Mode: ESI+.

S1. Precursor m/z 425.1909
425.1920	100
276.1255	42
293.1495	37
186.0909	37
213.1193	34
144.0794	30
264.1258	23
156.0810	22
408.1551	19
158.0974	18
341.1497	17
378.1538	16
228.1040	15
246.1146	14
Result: Losses from the precursor: C5H8O4 to 293.1495. By mass alone: 158.0974 C11H12N+, 156.0810 C11H10N+. Retention 274 s.

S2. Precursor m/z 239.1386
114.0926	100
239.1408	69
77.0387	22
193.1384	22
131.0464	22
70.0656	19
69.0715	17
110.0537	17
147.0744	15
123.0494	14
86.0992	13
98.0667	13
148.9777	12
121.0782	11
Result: Tentative composition C12H19N2O3+. Retention 275 s.
Peaks:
  239.1408 = precursor
  131.0464 = C4H7N2O3+ loss of C8H12
  114.0926 = C6H12NO+ loss of C6H7NO2
  77.0387 = C6H5+ loss of C6H14N2O3
  70.0656 = C4H8N+ loss of C8H11NO3

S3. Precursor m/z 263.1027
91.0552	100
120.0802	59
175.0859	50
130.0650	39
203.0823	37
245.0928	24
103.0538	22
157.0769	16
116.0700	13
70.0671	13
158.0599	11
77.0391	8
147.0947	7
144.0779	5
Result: Tentatively O=C(O)CC1NC(=O)C(Cc2ccccc2)NC1=O or a related isomer (C13H14N2O4, [M+H]+). Class: Carboxylic acids and derivatives. Retention 275 s.
Structure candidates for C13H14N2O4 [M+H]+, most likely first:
  O=C(O)CC1NC(=O)C(Cc2ccccc2)NC1=O 0.69
  6-amino-3-benzyl-1,4-oxazocane-2,5,8-trione, NC1CC(=O)OC(=O)C(Cc2ccccc2)NC1=O 0.04
  other 0.27
Peaks:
  245.0928 = C13H13N2O3+ loss of H2O
  203.0823 = C11H11N2O2+ loss of C2H4O2
  175.0859 = C10H11N2O+ loss of C3H4O3
  158.0599 = C10H8NO+ loss of C3H7NO3
  157.0769 = C10H9N2+ loss of C3H6O4
  130.0650 = C9H8N+ loss of C4H7NO4
  120.0802 = C8H10N+ loss of C5H5NO4
  116.0700 = C5H10NO2+ loss of C8H5NO2
  103.0538 = C8H7+ loss of C5H8N2O4
  91.0552 = C7H7+ loss of C6H8N2O4
  77.0391 = C6H5+ loss of C7H10N2O4

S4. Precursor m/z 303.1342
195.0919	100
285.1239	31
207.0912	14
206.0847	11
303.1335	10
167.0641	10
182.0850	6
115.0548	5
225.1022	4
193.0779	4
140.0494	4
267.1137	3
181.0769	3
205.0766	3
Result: Tentatively Aspergillspin B, OCC(O)C(O)CC(O)c1nccc2c1[nH]c1ccccc12 (C16H18N2O4, [M+H]+). Class: Harmala alkaloids. Retention 275 s.
Structure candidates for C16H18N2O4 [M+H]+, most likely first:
  Aspergillspin B, OCC(O)C(O)CC(O)c1nccc2c1[nH]c1ccccc12 0.61
  other 0.39
Peaks:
  303.1335 = precursor
  285.1239 = C16H17N2O3+ loss of H2O
  225.1022 = C14H13N2O+ loss of C2H6O3
  207.0912 = C14H11N2+ loss of C2H8O4
  206.0847 = C14H10N2+•
  195.0919 = C13H11N2+ loss of C3H8O4
  193.0779 = C13H9N2+ loss of C3H10O4
  115.0548 = C9H7+ loss of C7H12N2O4

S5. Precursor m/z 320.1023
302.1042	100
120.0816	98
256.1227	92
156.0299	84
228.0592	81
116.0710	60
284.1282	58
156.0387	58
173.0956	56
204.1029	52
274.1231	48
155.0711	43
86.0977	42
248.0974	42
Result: Losses from the precursor: HCl to 284.1282. By mass alone: 120.0816 C8H10N+, 116.0710 C5H10NO2+, 86.0977 C5H12N+. Possible markers: 120.0816 (phenylalanine immonium), 86.0977 (leucine or isoleucine immonium). Retention 275 s.

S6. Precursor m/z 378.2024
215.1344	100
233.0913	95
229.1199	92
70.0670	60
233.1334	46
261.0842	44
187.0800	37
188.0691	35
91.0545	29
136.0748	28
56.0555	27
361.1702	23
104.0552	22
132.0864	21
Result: Tentative composition C19H28N3O5+. Retention 276 s.

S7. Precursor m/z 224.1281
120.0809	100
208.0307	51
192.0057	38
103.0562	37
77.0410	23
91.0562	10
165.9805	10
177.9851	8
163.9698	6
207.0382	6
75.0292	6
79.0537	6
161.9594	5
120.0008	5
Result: Composition C12H18NO3+; not identified further. Some main peaks are unassigned, so the spectrum may be mixed. Retention 276 s.

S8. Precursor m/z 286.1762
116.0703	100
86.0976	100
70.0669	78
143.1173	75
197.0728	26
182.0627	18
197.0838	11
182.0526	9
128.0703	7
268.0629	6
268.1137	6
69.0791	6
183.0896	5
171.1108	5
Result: C13H24N3O4+; most likely C13H23N3O4 as [M+H]+. No structure assigned. This scan alone may not settle the call. Retention 276 s.
Structure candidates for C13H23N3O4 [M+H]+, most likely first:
  Ala-Val-Pro, CC(N)C(=O)NC(C(=O)N1CCCC1C(=O)O)C(C)C 0.46
  Val-Ala-Pro, CC(NC(=O)C(N)C(C)C)C(=O)N1CCCC1C(=O)O 0.04
  CC(C)CC(N)C(=O)NCC(=O)N1CCCC1C(=O)O 0.03
  other 0.47
Peaks:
  143.1173 = C7H15N2O+ loss of C6H9NO3
  128.0703 = C6H10NO2+ loss of C7H14N2O2
  116.0703 = C5H10NO2+ loss of C8H14N2O2
  86.0976 = C5H12N+

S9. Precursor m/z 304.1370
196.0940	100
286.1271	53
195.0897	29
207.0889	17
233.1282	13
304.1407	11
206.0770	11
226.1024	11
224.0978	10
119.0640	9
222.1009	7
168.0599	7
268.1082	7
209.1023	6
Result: Composition C16H19N2O4+; not identified further. The selected precursor is its M+1 isotope peak. Retention 276 s.

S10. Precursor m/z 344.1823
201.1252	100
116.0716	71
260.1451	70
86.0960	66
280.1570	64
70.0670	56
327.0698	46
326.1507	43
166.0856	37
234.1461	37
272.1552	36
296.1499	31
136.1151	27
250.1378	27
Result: Tentative composition C15H26N3O6+. This scan alone may not settle the call. Retention 277 s.
Peaks:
  234.1461 = C9H20N3O4+ loss of C6H6O2
  201.1252 = C9H17N2O3+ loss of C6H9NO3
  166.0856 = C9H12NO2+ loss of C6H14N2O4
  116.0716 = C5H10NO2+
  86.0960 = C5H12N+

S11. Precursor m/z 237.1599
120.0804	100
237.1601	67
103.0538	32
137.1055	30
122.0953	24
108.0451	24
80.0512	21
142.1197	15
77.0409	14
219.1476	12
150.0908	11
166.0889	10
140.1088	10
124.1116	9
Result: C13H21N2O2+; most likely C13H20N2O2 as [M+H]+. No structure assigned. Retention 277 s.
Peaks:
  237.1601 = precursor
  150.0908 = C9H12NO+ loss of C4H9NO
  124.1116 = C8H14N+ loss of C5H7NO2
  120.0804 = C8H10N+ loss of C5H11NO2
  108.0451 = C6H6NO+ loss of C7H15NO
  103.0538 = C8H7+ loss of C5H14N2O2

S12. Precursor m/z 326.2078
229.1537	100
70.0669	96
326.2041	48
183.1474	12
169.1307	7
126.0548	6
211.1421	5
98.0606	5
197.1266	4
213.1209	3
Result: Tentative composition C16H28N3O4+. The call may need more than this one scan. Retention 277 s.

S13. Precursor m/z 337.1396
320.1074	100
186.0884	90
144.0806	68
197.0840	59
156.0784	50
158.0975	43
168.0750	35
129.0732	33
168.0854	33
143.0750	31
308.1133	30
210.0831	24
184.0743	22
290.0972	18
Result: By mass alone: 158.0975 C11H12N+, 144.0806 C10H10N+. Retention 277 s.

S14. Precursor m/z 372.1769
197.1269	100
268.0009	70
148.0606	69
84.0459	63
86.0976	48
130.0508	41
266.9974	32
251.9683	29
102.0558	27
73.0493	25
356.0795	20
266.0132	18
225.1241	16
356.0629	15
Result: C16H26N3O7+; most likely C16H25N3O7 as [M+H]+. No structure assigned. Retention 278 s.

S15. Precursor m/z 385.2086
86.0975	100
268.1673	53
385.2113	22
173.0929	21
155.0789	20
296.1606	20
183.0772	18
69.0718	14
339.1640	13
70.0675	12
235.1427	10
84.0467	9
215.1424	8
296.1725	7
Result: Tentative composition C17H29N4O6+. Retention 278 s.
Peaks:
  385.2113 = precursor
  296.1606 = C14H22N3O4+ loss of C3H7NO2
  268.1673 = C13H22N3O3+ loss of C4H7NO3
  183.0772 = C8H11N2O3+
  173.0929 = C7H13N2O3+
  86.0975 = C5H12N+

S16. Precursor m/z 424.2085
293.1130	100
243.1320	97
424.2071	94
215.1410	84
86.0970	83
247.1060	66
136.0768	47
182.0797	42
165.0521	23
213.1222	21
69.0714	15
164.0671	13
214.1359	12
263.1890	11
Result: Tentatively Ile-Glu-Tyr, CCC(C)C(N)C(=O)NC(CCC(=O)O)C(=O)NC(Cc1ccc(O)cc1)C(=O)O or a related isomer (C20H29N3O7, [M+H]+). Retention 278 s.
Peaks:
  424.2071 = precursor
  293.1130 = C14H17N2O5+ loss of C6H13NO2
  263.1890 = C16H25NO2+•
  215.1410 = C10H19N2O3+
  165.0521 = C4H9N2O5+
  164.0671 = C4H10N3O4+
  136.0768 = C8H10NO+
  86.0970 = C5H12N+

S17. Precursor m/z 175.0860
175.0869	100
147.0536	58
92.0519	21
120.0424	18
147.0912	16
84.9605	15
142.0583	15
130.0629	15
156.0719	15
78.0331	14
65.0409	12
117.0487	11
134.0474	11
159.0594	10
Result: Tentative composition C10H11N2O+. Some main peaks are unassigned, so the spectrum may be mixed. Retention 278 s.

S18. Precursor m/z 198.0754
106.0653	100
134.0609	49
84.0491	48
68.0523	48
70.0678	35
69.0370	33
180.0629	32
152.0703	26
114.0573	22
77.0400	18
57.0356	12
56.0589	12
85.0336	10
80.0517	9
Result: Tentative composition C9H12NO4+. The call may need more than this one scan. Retention 279 s.

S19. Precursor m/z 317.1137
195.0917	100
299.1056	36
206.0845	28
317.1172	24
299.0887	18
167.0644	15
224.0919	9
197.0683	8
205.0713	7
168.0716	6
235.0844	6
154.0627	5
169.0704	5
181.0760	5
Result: C16H17N2O5+; most likely C16H16N2O5 as [M+H]+. No structure assigned. Retention 279 s.
Peaks:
  317.1172 = precursor
  299.1056 = C16H15N2O4+ loss of H2O
  224.0919 = C11H14NO4+ loss of C5H3NO
  206.0845 = C14H10N2+•
  195.0917 = C13H11N2+ loss of C3H6O5
  181.0760 = C12H9N2+ loss of C4H8O5

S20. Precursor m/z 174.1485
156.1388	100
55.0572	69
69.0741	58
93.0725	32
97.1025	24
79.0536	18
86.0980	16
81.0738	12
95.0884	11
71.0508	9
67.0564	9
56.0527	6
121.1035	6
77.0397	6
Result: Losses from the precursor: H2O to 156.1388. By mass alone: 97.1025 C7H13+. Retention 279 s.

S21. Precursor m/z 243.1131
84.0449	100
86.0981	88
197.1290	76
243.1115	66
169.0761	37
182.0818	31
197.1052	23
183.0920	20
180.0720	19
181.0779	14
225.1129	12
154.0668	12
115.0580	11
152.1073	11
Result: Tentative composition C14H15N2O2+. Another ion of the same compound would help confirm this. Retention 280 s.

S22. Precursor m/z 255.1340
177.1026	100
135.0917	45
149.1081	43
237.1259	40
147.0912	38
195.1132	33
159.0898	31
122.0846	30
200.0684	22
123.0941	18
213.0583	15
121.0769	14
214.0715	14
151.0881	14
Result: C12H19N2O4+; most likely C12H18N2O4 as [M+H]+. No structure assigned. Class: Diazines. Retention 280 s.
Peaks:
  195.1132 = C10H15N2O2+ loss of C2H4O2
  177.1026 = C10H13N2O+ loss of C2H6O3
  151.0881 = C8H11N2O+ loss of C4H8O3
  149.1081 = C9H13N2+ loss of C3H6O4
  147.0912 = C9H11N2+ loss of C3H8O4
  135.0917 = C8H11N2+ loss of C4H8O4
  122.0846 = C7H10N2+•
  121.0769 = C7H9N2+ loss of C5H10O4

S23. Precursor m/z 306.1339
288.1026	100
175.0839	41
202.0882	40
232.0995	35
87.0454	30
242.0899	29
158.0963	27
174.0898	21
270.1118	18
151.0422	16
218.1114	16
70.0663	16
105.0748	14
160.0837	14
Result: By mass alone: 158.0963 C11H12N+, 87.0454 C4H7O2+, 70.0663 C4H8N+. Possible markers: 70.0663 (proline immonium). Retention 281 s.

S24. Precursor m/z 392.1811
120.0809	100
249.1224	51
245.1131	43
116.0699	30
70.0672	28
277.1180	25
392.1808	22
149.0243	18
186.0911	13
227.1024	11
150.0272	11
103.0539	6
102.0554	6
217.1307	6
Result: Likely Phe-Glu-Pro, NC(Cc1ccccc1)C(=O)NC(CCC(=O)O)C(=O)N1CCCC1C(=O)O or a close isomer (C19H25N3O6, [M+H]+). Class: Carboxylic acids and derivatives. Retention 281 s.
Structure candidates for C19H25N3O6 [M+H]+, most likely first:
  Phe-Glu-Pro, NC(Cc1ccccc1)C(=O)NC(CCC(=O)O)C(=O)N1CCCC1C(=O)O 0.73
  other 0.27
Peaks:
  392.1808 = precursor
  277.1180 = C14H17N2O4+ loss of C5H9NO2
  249.1224 = C13H17N2O3+ loss of C6H9NO3
  245.1131 = C10H17N2O5+ loss of C9H9NO
  227.1024 = C10H15N2O4+ loss of C9H11NO2
  186.0911 = C12H12NO+
  149.0243 = C8H5O3+
  120.0809 = C8H10N+
  116.0699 = C5H10NO2+
  103.0539 = C8H7+
  102.0554 = C4H8NO2+

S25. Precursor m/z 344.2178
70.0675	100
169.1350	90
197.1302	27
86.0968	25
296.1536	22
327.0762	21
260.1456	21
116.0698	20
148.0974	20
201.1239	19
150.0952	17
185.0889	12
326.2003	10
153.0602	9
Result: By mass alone: 169.1350 C9H17N2O+, 148.0974 C6H14NO3+, 116.0698 C5H10NO2+, 86.0968 C5H12N+. Possible markers: 86.0968 (leucine or isoleucine immonium). Retention 282 s.

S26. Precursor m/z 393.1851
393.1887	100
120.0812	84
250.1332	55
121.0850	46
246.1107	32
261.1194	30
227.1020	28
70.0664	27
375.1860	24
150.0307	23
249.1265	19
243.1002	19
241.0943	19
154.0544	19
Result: Tentatively Phe-Glu-Pro, NC(Cc1ccccc1)C(=O)NC(CCC(=O)O)C(=O)N1CCCC1C(=O)O or a related isomer (C19H25N3O6, [M+H]+). Class: Carboxylic acids and derivatives. The selected precursor is its M+1 isotope peak. Retention 282 s.

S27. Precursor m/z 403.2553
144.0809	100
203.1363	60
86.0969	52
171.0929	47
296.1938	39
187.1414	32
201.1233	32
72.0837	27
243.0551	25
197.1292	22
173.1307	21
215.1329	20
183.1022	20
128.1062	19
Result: By mass alone: 144.0809 C10H10N+, 86.0969 C5H12N+. Possible markers: 86.0969 (leucine or isoleucine immonium). Retention 282 s.

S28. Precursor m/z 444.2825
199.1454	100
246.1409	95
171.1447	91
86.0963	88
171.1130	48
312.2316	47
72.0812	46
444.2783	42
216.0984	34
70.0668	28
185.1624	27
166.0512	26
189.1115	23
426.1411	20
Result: Tentative composition C20H38N5O6+. Retention 282 s.
Structure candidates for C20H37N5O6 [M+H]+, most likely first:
  CCC(C)C(NC(=O)C(NC(=O)C(N)C(C)C)C(C)C)C(=O)NC(CC(N)=O)C(=O)O 0.19
  other 0.81
Peaks:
  444.2783 = precursor
  216.0984 = C8H14N3O4+
  199.1454 = C10H19N2O2+
  171.1130 = C8H15N2O2+
  166.0512 = C8H8NO3+
  86.0963 = C5H12N+
  72.0812 = C4H10N+

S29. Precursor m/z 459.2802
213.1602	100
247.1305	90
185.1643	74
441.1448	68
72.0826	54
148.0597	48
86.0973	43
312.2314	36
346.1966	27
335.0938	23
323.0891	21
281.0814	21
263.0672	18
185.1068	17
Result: C21H39N4O7+; most likely C21H38N4O7 as [M+H]+. No structure assigned. Retention 282 s.
Peaks:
  346.1966 = C15H28N3O6+ loss of C6H11NO
  247.1305 = C10H19N2O5+
  213.1602 = C11H21N2O2+
  185.1643 = C10H21N2O+
  185.1068 = C12H13N2+
  86.0973 = C5H12N+

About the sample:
Source given for the study: vinegar
Acquired on: Agilent 5977B,  TripleTOF5600
Run details: material: commercial vinegar
Study: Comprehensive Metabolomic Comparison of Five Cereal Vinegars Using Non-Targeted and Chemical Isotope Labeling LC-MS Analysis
Keywords: GC-MS, LC-MS
